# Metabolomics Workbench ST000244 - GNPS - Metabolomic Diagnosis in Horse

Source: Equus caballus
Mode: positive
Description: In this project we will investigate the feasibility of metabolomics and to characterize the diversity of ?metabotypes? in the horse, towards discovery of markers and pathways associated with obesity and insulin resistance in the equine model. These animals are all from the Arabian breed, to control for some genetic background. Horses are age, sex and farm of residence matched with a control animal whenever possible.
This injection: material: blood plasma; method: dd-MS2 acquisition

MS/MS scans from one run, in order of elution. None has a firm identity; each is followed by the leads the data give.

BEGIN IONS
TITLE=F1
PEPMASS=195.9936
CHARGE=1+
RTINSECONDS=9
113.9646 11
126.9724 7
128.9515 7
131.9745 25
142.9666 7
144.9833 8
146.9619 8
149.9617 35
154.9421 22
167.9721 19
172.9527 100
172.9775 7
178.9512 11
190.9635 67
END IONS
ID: Reads as inorganic or metal-containing ion.

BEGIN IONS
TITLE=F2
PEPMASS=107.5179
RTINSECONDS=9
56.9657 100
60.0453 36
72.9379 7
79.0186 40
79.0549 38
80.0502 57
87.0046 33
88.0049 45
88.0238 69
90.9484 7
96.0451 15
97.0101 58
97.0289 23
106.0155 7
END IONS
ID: No formula scored well. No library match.

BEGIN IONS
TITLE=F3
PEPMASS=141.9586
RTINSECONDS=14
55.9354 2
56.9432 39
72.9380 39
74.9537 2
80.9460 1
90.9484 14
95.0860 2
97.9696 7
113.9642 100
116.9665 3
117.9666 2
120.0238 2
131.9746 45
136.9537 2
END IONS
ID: Reads as inorganic or metal-containing ion.

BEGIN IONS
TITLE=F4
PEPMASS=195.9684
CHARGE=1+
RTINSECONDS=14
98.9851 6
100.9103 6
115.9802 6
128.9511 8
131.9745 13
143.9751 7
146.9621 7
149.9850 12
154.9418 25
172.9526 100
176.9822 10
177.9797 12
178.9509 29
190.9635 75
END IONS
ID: Reads as inorganic or metal-containing ion.

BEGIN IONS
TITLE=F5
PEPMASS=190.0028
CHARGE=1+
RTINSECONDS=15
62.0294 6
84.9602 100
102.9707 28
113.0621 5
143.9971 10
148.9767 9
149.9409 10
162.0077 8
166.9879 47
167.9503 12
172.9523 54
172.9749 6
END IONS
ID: Reads as inorganic or metal-containing ion.

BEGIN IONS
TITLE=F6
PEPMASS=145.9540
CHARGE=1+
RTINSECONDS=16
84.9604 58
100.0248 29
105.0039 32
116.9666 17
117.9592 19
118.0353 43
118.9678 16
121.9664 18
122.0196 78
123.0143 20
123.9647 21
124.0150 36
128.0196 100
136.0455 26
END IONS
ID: Precursor loses CO to 117.9592. No formula scored well. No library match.

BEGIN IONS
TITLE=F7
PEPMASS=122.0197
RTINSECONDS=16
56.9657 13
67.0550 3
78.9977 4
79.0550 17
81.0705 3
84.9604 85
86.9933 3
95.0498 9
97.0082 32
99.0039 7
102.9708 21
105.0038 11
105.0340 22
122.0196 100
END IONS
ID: No formula scored well. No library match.

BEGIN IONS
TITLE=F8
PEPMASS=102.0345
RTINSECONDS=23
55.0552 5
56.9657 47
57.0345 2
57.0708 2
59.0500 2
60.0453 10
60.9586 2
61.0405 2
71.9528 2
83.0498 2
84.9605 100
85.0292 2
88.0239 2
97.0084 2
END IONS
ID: No formula scored well. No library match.

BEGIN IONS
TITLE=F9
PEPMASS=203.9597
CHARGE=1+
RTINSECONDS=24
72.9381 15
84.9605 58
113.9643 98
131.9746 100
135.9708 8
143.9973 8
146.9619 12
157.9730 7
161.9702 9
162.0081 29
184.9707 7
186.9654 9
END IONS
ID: Reads as inorganic or metal-containing ion.

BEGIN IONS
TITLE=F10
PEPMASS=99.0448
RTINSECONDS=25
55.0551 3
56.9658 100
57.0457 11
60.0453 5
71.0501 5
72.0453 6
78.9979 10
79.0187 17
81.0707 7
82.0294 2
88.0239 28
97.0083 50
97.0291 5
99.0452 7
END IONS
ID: By mass alone: 97.0291 C5H5O2+, 57.0457 C2H5N2+. No formula scored well. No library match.

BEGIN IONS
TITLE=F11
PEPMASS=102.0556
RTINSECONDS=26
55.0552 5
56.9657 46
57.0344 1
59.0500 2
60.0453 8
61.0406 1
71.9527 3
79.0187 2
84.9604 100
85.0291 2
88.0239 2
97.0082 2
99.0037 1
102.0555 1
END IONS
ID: Composition C4H8NO2+; not identified further. Much of the strong signal is not assigned to this ion.

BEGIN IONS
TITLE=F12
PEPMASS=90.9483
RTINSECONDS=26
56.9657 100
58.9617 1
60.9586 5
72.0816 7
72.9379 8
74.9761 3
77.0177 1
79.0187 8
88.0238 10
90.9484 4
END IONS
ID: No formula scored well. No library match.

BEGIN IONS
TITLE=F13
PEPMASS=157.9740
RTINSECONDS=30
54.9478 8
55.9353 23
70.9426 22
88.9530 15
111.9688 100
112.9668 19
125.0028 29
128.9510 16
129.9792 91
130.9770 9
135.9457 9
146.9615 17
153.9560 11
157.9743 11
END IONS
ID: Reads as inorganic or metal-containing ion.

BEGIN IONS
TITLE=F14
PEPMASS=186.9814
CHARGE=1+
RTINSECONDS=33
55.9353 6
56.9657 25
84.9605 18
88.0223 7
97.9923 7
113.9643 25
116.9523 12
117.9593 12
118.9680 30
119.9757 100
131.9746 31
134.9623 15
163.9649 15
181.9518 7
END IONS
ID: Reads as inorganic or metal-containing ion.

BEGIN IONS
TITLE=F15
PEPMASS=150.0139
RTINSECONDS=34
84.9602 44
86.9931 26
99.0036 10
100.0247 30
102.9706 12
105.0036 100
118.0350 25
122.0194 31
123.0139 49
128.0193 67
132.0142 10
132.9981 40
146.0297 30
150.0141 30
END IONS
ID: Reads as magnesium adduct ion (MgC4H7O3Na+).

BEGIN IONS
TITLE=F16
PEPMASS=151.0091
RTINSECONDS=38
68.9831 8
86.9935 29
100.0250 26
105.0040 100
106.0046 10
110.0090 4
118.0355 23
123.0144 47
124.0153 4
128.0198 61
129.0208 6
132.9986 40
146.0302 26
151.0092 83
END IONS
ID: Reads as magnesium adduct ion (MgC3H6NO3Na+). This scan alone may not settle the call.

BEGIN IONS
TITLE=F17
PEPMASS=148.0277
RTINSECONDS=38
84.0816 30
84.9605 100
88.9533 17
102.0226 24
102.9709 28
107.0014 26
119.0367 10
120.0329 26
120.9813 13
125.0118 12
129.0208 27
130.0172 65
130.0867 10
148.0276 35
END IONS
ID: Precursor loses H2O to 130.0172, CO to 120.0329, C2H7N to 102.9709, CH2O2 to 102.0226. No formula scored well. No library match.

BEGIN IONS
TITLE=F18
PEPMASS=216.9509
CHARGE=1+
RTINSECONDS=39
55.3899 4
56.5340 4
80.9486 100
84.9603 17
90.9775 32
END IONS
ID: Reads as inorganic or metal-containing ion.

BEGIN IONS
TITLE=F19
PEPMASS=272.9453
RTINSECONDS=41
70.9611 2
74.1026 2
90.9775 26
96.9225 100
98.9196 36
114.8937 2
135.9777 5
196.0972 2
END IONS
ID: Reads as inorganic or metal-containing ion.

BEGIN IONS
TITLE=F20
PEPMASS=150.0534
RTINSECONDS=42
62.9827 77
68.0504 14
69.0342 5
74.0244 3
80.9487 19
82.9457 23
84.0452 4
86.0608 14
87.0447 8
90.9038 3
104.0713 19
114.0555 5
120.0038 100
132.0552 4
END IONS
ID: By mass alone: 114.0555 C5H8NO2+, 87.0447 C4H7O2+, 86.0608 C4H8NO+, 68.0504 C4H6N+. No formula scored well. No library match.

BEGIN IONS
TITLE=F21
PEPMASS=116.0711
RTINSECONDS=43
53.0396 9 C4H5+ (CH5NO2 lost)
57.0345 15 C3H5O+ (C2H5NO lost)
69.0344 100 C4H5O+ (CH5NO lost)
69.0708 13
70.0661 41 C4H8N+ (CH2O2 lost)
71.0500 38 C4H7O+ (CH3NO lost)
73.0293 46 C3H5O2+ (C2H5N lost)
74.0246 10 C2H4NO2+ (C3H6 lost)
81.0343 11 C5H5O+ (H2O + NH3 lost)
88.0766 5 C4H10NO+ (CO lost)
93.0374 5
98.9849 17
99.0448 21 C5H7O2+ (NH3 lost)
116.0712 10 C5H10NO2+ (precursor)
END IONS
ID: Tentative composition C5H10NO2+.

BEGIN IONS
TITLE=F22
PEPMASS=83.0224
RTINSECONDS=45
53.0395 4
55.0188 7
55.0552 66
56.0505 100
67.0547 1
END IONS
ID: No formula scored well. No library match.

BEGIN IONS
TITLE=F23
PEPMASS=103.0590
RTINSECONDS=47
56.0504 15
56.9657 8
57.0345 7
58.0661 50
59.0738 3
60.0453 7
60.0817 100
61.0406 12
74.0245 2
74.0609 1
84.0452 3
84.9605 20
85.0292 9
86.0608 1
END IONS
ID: No formula scored well. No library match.

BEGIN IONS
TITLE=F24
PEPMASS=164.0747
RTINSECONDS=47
69.0344 62 C4H5O+ (C2H9NOS lost)
74.0246 52 C2H4NO2+ (C4H10S lost)
82.0660 57 C5H8N+ (CH6O2S lost)
83.0135 20 C4H3O2+ (C2H11NS lost)
83.0499 51 C5H7O+ (CH7NOS lost)
84.9605 52
85.0292 37 C4H5O2+ (C2H9NS lost)
99.0448 61 C5H7O2+ (CH7NS lost)
100.0764 100 C5H10NO+ (CH4OS lost)
101.0603 43 C5H9O2+ (CH5NS lost)
117.0552 72
118.0868 50 C5H12NO2+ (CH2S lost)
128.0712 22 C6H10NO2+ (H4S lost)
135.0082 23
END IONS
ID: Tentative composition C6H14NO2S+. This scan alone may not settle the call.

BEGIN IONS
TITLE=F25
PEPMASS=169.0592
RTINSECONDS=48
56.0505 25 C3H6N+
74.0246 100 C2H4NO2+ (C3H6NNaO lost)
75.0278 10
76.0287 11
77.0230 17 C2H5O3+ (C3H5N2Na lost)
102.0557 19 C4H8NO2+ (CH2NNaO lost)
109.0767 4
122.0277 29
124.0067 17
124.0875 21
126.0225 4
141.0254 6
151.0227 11
151.9379 6
END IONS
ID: Tentative composition C5H10N2NaO3+. This ion alone may not settle the call.

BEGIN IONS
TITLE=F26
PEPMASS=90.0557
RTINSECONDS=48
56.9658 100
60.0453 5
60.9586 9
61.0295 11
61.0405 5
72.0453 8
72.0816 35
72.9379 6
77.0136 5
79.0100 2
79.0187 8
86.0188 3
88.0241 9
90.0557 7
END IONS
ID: Tentative composition C3H8NO2+. Much of the strong signal is not assigned to this ion.

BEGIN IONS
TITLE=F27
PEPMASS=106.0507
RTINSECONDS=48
58.0661 9
59.0695 17
60.0454 100 C2H6NO+ (CH2O2 lost)
60.0818 29
61.0851 38
79.0550 3
88.0400 4 C3H6NO2+ (H2O lost)
88.9534 3
97.0083 1
END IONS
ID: Likely SERINE, NC(CO)C(=O)O (C3H7NO3, [M+H]+). Class: Carboxylic acids and derivatives.
Candidates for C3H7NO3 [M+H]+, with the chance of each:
SERINE, NC(CO)C(=O)O 0.81
other 0.19

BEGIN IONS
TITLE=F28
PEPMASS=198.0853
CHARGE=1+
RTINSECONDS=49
80.9489 6
85.0293 28 C4H5O2+
124.0067 5
127.0397 10
135.0109 5
138.0529 68 C5H9NNaO2+ (CH4N2O lost)
140.0686 44 C5H11NNaO2+ (CH2N2O lost)
145.0500 6
152.0380 16
153.0638 97 C5H10N2NaO2+ (CH3NO lost)
155.0796 25 C5H12N2NaO2+ (HNCO lost)
180.9468 4
181.0590 44 C6H10N2NaO3+ (NH3 lost)
198.0856 100 C6H13N3NaO3+ (precursor)
END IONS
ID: Likely Citrulline, NC(=O)NCCCC(N)C(=O)O (C6H13N3O3, [M+Na]+). Class: Carboxylic acids and derivatives.
Candidates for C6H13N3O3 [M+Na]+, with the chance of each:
Citrulline, NC(=O)NCCCC(N)C(=O)O 0.84
other 0.16

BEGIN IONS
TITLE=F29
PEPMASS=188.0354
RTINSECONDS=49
56.9658 8
61.0406 7
70.0659 29 C4H8N+
74.0723 8
84.0451 17 C4H6NO+
84.0816 8 C5H10N+
96.0063 20 C2H3NNaO2+ (C3H8OS lost)
116.0714 7 C5H10NO2+ (HNaOS lost)
124.0373 100 C4H7NNaO2+ (CH4OS lost)
128.0710 9
143.0141 8 C4H8NaO2S+ (CH3NO lost)
143.0819 6
171.0768 15
188.0355 86 C5H11NNaO3S+ (precursor)
END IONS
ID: Tentatively Methionine sulfoxide, C[S+]([O-])CCC(N)C(=O)O or a related isomer (C5H11NO3S, [M+Na]+). Class: Carboxylic acids and derivatives.
Candidates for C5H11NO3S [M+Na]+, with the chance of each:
Methionine sulfoxide, C[S+]([O-])CCC(N)C(=O)O 0.33
Piperidine-4-sulfonic acid, O=S(=O)(O)C1CCNCC1 0.04
other 0.63
